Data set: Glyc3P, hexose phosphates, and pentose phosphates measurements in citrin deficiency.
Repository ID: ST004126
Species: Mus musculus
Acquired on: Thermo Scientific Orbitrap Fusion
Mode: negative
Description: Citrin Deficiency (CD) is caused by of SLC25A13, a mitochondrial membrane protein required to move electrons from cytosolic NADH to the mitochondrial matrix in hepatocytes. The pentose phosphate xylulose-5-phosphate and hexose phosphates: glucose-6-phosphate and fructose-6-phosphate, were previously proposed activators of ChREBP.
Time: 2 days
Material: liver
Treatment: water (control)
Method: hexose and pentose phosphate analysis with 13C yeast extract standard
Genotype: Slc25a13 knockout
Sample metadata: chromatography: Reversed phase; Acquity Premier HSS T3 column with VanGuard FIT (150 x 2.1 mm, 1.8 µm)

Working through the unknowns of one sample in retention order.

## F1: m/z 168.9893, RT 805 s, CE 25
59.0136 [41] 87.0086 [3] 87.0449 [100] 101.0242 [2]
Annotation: No annotation.

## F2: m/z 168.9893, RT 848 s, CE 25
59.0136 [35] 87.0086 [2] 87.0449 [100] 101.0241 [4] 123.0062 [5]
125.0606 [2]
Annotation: Unassigned.

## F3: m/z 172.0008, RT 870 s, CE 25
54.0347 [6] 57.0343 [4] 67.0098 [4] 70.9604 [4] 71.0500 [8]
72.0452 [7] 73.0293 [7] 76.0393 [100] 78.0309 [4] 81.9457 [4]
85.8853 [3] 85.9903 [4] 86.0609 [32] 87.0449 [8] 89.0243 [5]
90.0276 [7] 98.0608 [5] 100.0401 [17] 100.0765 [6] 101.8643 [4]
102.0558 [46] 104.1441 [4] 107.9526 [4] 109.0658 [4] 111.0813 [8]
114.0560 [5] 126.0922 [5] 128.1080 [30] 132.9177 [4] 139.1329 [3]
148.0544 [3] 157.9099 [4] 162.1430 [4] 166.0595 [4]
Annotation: No confident match or formula.
